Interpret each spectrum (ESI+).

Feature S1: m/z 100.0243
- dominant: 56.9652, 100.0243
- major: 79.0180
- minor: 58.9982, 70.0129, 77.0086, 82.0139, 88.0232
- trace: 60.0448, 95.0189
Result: Mass differences fit H2O to 82.0139. Elutes at 15 s.

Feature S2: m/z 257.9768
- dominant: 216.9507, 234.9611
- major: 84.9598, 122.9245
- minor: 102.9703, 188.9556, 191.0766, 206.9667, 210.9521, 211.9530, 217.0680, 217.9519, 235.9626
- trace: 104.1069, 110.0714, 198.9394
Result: Likely inorganic or metal-containing ion. (p = 0.80). Elutes at 15 s.

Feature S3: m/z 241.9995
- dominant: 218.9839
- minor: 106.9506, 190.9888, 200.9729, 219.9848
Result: Likely inorganic or metal-containing ion. (p = 0.80). Elutes at 15 s.

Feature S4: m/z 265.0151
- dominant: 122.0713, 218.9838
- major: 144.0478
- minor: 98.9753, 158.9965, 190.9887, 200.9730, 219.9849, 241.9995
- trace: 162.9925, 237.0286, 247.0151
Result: Likely inorganic or metal-containing ion. A better scan would help confirm this. (p = 0.78). Elutes at 16 s.

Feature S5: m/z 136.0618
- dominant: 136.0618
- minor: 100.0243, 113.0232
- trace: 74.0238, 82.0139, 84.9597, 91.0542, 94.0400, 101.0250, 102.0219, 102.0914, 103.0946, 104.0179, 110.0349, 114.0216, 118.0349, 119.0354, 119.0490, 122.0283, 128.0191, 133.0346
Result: Composition C5H6N5+; not identified further. Elutes at 16 s.

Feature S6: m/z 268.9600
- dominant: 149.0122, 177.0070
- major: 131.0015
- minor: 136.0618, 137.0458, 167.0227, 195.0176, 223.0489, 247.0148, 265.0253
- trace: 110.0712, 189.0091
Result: Unknown. Elutes at 16 s.

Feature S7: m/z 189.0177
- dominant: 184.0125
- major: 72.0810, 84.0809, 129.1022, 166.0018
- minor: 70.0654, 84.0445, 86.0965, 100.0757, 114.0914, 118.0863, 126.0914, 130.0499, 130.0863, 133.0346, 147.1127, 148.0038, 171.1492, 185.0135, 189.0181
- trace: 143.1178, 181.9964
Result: Small ions: 84.0445 C4H6NO+. Elutes at 16 s.

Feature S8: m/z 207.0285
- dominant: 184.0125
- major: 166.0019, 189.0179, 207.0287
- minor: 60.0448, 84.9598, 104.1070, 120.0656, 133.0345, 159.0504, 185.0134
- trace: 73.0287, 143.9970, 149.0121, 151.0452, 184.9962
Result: Likely calcium adduct ion: CaC4H11N2O5+. (p = 0.64). Elutes at 16 s.

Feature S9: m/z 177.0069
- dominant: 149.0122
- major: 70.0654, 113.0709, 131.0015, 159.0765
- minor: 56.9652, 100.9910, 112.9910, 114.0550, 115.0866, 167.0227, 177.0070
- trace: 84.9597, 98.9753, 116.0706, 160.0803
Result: Likely metal adduct ion. (p = 0.65). Elutes at 17 s.

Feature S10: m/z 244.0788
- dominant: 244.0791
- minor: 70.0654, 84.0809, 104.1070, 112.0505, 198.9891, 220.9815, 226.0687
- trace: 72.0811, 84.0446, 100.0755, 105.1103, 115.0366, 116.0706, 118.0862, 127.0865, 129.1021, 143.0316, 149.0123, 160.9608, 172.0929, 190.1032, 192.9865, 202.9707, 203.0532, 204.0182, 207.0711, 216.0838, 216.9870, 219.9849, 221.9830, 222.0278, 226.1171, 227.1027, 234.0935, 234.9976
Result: Likely formula C8H15NO6 ([M+Na]+, ion C8H15NNaO6+). Elutes at 17 s.

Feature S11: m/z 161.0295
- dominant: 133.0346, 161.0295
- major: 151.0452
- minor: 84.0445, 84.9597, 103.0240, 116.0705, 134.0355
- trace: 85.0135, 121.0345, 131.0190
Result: Likely magnesium adduct ion: MgC4H9O5+. (p = 0.94). Elutes at 17 s.

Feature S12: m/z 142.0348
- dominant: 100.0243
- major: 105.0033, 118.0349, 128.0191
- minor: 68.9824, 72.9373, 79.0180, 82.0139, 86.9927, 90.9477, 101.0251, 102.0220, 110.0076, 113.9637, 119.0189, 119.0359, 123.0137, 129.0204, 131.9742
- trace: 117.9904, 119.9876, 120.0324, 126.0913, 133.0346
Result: Likely magnesium adduct ion: MgC4H8NO3+. (p = 0.70). Elutes at 17 s.

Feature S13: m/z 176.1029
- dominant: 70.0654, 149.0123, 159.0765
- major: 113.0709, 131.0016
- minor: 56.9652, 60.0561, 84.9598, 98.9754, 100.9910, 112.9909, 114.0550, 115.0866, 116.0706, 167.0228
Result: Likely Citrulline, NC(=O)NCCCC(N)C(=O)O (C6H13N3O3, [M+H]+). Likely class: Carboxylic acids and derivatives. (p = 0.87). Elutes at 18 s.
Peak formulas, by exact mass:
- m/z 70.0654 C4H8N+ (C2H6N2O3 lost)
- m/z 113.0709 C5H9N2O+ (CH5NO2 lost)
- m/z 114.0550 C5H8NO2+ (CH6N2O lost)
- m/z 115.0866 C5H11N2O+ (CH3NO2 lost)
- m/z 116.0706 C5H10NO2+ (piece *CCCC(N)C(=O)O)
- m/z 159.0765 C6H11N2O3+ (NH3 lost)
Candidates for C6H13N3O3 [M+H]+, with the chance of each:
- Citrulline, NC(=O)NCCCC(N)C(=O)O, p=87%
- something else, p=13%

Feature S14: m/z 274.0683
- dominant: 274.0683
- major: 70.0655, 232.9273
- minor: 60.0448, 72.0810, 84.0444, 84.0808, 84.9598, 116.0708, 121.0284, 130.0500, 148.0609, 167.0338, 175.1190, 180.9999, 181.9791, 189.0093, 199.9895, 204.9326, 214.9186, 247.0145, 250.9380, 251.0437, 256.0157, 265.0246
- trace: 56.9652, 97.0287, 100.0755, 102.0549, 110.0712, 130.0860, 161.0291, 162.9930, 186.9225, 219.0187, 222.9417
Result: Composition C9H17KNO6+; not identified further. Another ion of the same compound would help confirm this. Elutes at 18 s.

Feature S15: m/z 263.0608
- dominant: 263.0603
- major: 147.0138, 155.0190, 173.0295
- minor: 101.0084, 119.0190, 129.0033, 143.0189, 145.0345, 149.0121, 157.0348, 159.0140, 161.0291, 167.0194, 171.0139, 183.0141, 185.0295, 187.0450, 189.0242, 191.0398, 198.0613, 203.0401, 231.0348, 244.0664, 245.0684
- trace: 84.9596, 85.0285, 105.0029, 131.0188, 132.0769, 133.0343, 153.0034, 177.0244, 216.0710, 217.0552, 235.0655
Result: Mass differences fit CH4O to 231.0348, C2H4O2 to 203.0401, C5H8O4 to 131.0188, C6H10O5 to 101.0084. Elutes at 18 s.

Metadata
Sample origin: Mus musculus
Mass spectrometer: Q Exactive
Preparation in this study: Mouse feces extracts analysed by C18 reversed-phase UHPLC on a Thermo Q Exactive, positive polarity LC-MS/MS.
Sample: material: feces; medium: high-fat diet
Study: SEED - Fpr1
